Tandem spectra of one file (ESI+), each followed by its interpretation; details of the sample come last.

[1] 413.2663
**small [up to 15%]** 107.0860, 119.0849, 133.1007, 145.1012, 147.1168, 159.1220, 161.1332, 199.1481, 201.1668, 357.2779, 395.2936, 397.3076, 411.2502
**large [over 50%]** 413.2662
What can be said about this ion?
Ion formula C24H38NaO4+; adduct and structure open. This scan alone may not settle the call. RT = 5.9 min

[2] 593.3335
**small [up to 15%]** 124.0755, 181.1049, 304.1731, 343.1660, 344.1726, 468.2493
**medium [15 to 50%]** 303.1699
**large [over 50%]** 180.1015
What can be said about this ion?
Tentatively Urobilinogen, CCC1=C(C)C(Cc2[nH]c(Cc3[nH]c(CC4NC(=O)C(C)=C4CC)c(C)c3CCC(=O)O)c(CCC(=O)O)c2C)NC1=O (C33H44N4O6, [M+H]+). Class: Tetrapyrroles and derivatives. RT = 5.8 min.
Assigned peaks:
m/z 303.1699 C17H23N2O3+
m/z 180.1015 C10H14NO2+
m/z 124.0755 C7H10NO+
Chance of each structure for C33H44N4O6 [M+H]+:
Urobilinogen, CCC1=C(C)C(Cc2[nH]c(Cc3[nH]c(CC4NC(=O)C(C)=C4CC)c(C)c3CCC(=O)O)c(CCC(=O)O)c2C)NC1=O, p=65%
CCC1=C(C)C(Cc2[nH]c(Cc3[nH]c(CC4NC(=O)C(CC)=C4C)c(C)c3CCC(=O)O)c(CCC(=O)O)c2C)NC1=O, p=6%
something else, p=29%

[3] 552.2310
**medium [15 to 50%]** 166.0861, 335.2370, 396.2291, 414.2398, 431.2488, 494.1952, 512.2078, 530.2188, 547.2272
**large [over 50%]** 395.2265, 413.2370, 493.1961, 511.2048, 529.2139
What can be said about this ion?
No confident formula. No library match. RT = 5.7 min

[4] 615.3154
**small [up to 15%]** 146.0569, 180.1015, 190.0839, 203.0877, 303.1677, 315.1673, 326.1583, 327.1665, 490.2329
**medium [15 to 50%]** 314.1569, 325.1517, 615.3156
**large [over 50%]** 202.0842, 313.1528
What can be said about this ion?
Likely Urobilinogen, CCC1=C(C)C(Cc2[nH]c(Cc3[nH]c(CC4NC(=O)C(C)=C4CC)c(C)c3CCC(=O)O)c(CCC(=O)O)c2C)NC1=O (C33H44N4O6, [M+Na]+). RT = 5.8 min.
Assigned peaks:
m/z 615.3156 C33H44N4NaO6+ (precursor)
m/z 326.1583 C16H24NO6+
m/z 325.1517 C17H22N2NaO3+
m/z 315.1673 C16H24N2NaO3+
m/z 303.1677 C15H24N2NaO3+
m/z 190.0839 C9H13NNaO2+
m/z 180.1015 C10H14NO2+
m/z 146.0569 C7H9NNaO+
Chance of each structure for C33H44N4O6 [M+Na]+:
Urobilinogen, CCC1=C(C)C(Cc2[nH]c(Cc3[nH]c(CC4NC(=O)C(C)=C4CC)c(C)c3CCC(=O)O)c(CCC(=O)O)c2C)NC1=O, p=71%
CCC1=C(C)C(Cc2[nH]c(Cc3[nH]c(CC4NC(=O)C(CC)=C4C)c(C)c3CCC(=O)O)c(CCC(=O)O)c2C)NC1=O, p=8%
something else, p=21%

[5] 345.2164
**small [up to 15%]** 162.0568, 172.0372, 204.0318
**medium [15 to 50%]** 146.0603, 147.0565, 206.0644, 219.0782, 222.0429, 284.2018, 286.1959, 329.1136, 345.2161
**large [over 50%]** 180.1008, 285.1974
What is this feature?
Ion formula C20H29N2O3+; adduct and structure open. This scan alone may not settle the call. RT = 5.7 min

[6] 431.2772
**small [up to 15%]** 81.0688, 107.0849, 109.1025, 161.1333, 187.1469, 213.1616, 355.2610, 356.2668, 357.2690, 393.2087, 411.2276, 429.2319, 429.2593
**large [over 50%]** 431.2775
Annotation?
Ion formula C24H40NaO5+; adduct and structure open. RT = 5.6 min

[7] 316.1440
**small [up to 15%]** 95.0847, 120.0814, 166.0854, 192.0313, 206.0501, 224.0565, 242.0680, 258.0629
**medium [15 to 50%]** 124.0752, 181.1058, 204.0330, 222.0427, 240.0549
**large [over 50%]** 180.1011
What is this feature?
Probably not a sample metabolite as such: calcium adduct ion, CaC13H26NO5+. RT = 5.8 min

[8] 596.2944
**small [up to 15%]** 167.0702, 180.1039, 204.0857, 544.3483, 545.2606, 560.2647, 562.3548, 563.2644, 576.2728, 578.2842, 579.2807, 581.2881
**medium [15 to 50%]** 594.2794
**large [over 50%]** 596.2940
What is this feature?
Mass differences fit H2O to 578.2842. Fragments with one fitting formula: 167.0702 C9H11O3+. No confident formula. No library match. RT = 5.6 min

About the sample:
Source: Acinonyx jubatus
Acquired on: maXis
Health: healthy
Material: feces
Time: Pre-transition
Treatment: diet change to new meat diet
Method: C18 positive ESI maXis
Project: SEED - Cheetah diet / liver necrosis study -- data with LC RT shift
